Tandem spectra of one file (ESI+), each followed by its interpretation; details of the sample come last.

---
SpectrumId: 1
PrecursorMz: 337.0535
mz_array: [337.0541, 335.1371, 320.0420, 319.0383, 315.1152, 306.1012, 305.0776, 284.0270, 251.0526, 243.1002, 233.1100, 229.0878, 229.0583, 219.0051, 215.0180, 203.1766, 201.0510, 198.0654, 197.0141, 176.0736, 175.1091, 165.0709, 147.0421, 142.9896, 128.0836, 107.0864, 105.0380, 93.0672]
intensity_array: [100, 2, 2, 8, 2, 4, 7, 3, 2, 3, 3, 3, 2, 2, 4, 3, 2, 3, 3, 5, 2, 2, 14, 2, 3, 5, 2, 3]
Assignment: Ion formula probably C13H14NaO9+. Retention time: 53 s.

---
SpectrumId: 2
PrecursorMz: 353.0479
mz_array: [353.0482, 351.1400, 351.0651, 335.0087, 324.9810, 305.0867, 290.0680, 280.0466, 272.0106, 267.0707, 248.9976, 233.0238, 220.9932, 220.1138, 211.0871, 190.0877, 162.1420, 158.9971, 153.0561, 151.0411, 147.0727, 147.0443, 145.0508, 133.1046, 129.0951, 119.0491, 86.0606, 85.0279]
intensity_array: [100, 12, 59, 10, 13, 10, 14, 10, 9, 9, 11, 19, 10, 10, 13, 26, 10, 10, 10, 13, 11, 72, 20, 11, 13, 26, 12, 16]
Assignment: Low-mass fragments fit 86.0606 C4H8NO+, 85.0279 C4H5O2+. No confident formula. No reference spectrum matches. Retention time: 56 s.

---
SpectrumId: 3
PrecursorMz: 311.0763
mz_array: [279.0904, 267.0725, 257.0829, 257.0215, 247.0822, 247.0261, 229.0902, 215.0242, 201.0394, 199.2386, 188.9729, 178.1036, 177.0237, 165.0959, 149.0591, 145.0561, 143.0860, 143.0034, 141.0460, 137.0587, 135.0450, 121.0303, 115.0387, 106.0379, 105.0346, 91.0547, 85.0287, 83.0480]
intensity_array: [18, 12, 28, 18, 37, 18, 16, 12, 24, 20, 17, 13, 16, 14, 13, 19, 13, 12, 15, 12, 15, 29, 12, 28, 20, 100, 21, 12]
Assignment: Ion formula probably C14H15O8+. This scan alone may not settle the call. Much of the strong signal is not assigned to this ion. Retention time: 56 s.

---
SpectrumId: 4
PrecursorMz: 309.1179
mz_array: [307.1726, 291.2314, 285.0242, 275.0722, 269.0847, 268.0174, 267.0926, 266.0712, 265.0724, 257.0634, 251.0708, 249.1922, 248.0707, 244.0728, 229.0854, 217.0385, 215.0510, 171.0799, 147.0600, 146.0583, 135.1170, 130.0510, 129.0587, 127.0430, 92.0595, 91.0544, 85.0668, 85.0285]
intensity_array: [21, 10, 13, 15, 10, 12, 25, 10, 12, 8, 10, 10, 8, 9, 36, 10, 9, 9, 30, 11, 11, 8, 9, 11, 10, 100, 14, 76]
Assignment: Ion formula probably C12H21O9+. Much of the strong signal is not assigned to this ion. Retention time: 58 s.

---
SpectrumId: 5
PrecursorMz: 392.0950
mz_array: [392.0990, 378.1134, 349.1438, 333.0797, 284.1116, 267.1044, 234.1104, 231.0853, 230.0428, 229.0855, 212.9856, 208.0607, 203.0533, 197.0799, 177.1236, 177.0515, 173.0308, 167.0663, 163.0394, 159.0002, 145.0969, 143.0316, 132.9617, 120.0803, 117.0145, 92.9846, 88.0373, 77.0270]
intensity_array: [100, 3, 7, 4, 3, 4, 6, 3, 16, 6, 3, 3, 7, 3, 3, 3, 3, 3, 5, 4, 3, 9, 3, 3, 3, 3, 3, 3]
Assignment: Precursor loses C6H10O5 to 230.0428. Low-mass fragments fit 145.0969 C6H13N2O2+, 120.0803 C8H10N+. No confident formula. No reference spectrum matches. Retention time: 63 s.

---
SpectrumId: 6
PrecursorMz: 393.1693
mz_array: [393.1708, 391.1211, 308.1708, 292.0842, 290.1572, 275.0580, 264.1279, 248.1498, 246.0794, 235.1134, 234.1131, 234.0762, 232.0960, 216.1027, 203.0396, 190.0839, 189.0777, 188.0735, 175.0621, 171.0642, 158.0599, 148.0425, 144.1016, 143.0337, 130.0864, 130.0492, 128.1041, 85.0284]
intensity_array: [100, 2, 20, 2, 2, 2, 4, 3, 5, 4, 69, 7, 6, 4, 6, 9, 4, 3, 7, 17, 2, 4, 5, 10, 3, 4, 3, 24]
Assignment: Low-mass fragments fit 130.0492 C5H8NO3+, 85.0284 C4H5O2+. Candidate ion formulas, none certain: C16H29N2O7S+ (score 0.15, explains 93%). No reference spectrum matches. Retention time: 74 s.

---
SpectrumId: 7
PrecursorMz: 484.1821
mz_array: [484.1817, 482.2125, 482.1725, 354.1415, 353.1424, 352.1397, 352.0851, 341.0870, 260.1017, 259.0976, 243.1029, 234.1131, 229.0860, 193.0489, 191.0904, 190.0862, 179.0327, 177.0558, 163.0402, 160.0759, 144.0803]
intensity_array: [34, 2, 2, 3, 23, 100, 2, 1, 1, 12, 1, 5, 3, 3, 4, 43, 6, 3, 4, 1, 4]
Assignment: Ion formula probably C22H30NO11+. This scan alone may not settle the call. Confidence 0.80. Retention time: 87 s.
Assigned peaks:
m/z 179.0327 C9H7O4+
m/z 190.0862 C11H12NO2+
m/z 234.1131 C13H16NO3+
m/z 259.0976 C15H15O4+
m/z 352.1397 C17H22NO7+
m/z 484.1817 C22H30NO11+ (precursor)

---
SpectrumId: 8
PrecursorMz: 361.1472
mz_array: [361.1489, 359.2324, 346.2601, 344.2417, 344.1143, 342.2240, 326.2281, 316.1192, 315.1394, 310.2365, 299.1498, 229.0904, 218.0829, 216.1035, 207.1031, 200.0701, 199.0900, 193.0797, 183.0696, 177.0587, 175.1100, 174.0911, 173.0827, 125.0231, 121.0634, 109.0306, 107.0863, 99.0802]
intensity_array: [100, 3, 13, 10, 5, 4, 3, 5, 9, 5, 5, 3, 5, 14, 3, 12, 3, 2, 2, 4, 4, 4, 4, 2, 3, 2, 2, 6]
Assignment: Low-mass fragments fit 107.0863 C8H11+. No confident formula. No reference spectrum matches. Retention time: 98 s.

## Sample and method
Organism: Citrus sinensis
Mass spectrometer: maXis 4G
Preparation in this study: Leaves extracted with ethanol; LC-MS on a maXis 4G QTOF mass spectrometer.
Material: leaf
Method: maXis 4G LC-MS
Extract: ethanol
Dataset: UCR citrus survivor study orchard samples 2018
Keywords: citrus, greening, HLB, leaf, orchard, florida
